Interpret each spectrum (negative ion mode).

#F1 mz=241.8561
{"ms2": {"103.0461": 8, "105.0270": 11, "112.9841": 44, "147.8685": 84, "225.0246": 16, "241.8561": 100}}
Reads as inorganic or metal-containing ion. This scan alone may not settle the call. Retention time: 1616 s. Collision energy 21.5.

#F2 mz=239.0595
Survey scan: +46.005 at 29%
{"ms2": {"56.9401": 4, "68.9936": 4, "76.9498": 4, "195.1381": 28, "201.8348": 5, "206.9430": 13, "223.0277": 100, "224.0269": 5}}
Candidate ion formulas, none certain: C8H15O6S- (score 0.21, explains 34%). Retention time: 1616 s. Collision energy 21.5.

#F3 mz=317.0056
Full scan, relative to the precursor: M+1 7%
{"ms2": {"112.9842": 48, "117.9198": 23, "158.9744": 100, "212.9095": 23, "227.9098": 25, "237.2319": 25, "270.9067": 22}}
Reads as inorganic or metal-containing ion. This scan alone may not settle the call. Retention time: 1617 s. Collision energy 21.5.

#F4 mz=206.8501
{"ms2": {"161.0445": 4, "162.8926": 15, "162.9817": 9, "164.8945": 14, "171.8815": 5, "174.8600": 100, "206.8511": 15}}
Reads as inorganic or metal-containing ion. Retention time: 1618 s. Collision energy 21.5.

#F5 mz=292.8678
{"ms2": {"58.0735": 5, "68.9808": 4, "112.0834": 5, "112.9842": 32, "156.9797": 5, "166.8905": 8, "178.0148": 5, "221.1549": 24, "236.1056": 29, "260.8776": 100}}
Reads as inorganic or metal-containing ion. The spectrum may be mixed. Retention time: 1618 s. Collision energy 21.5.

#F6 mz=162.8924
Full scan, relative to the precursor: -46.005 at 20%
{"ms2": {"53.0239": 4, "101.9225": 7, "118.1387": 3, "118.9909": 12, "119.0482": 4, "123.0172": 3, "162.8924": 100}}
Reads as inorganic or metal-containing ion. This scan alone may not settle the call. Retention time: 1618 s. Collision energy 21.5.

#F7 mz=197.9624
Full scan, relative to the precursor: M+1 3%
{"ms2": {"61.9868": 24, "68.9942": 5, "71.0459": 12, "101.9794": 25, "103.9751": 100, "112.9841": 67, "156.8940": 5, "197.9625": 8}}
Reads as inorganic or metal-containing ion. Retention time: 1619 s. Collision energy 21.5.

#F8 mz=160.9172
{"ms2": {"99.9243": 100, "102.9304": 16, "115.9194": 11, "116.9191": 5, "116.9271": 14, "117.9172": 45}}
Reads as inorganic or metal-containing ion. The spectrum may be mixed. Retention time: 1619 s. Collision energy 21.5.

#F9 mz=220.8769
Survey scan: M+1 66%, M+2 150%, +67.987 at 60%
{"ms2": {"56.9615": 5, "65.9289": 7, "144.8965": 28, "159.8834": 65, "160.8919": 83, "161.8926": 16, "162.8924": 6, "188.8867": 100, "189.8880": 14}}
Reads as inorganic or metal-containing ion. Retention time: 1619 s. Collision energy 21.5.

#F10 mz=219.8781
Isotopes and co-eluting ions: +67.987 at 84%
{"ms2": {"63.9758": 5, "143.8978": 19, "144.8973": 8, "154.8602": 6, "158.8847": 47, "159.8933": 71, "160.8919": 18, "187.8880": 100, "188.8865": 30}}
Reads as inorganic or metal-containing ion. Retention time: 1619 s. Collision energy 21.5.

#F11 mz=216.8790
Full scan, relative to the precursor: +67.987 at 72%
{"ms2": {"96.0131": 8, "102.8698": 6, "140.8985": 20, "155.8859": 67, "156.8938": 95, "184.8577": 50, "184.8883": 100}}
Reads as inorganic or metal-containing ion. Retention time: 1620 s. Collision energy 21.5.

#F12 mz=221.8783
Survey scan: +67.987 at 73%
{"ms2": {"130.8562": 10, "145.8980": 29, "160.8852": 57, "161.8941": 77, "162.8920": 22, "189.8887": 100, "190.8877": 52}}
Reads as inorganic or metal-containing ion. Retention time: 1620 s. Collision energy 21.5.

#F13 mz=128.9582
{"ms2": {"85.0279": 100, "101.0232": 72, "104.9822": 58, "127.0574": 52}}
Reads as inorganic or metal-containing ion. This scan alone may not settle the call. The spectrum may be mixed. Retention time: 1620 s. Collision energy 21.5.

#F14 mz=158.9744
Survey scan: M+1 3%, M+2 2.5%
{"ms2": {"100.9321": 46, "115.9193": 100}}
Reads as inorganic or metal-containing ion. Retention time: 1620 s. Collision energy 21.5.

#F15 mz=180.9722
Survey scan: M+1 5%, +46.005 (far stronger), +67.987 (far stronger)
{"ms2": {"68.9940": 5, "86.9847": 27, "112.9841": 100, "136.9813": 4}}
Reads as inorganic or metal-containing ion. Retention time: 1621 s. Collision energy 21.5.

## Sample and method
Source: Solanum lycopersicum
Acquired on: Thermo Q Exactive Plus Orbitrap
This injection: treatment: control (no waterlogging); extract: isopropanol/chloroform/methanol lipid extraction; material: roots; method: C30 reversed phase, negative mode; strain: Moneymaker; chromatography: Reversed phase; Thermo Accucore C30 (150 x 2.1mm,2.6um)
Title: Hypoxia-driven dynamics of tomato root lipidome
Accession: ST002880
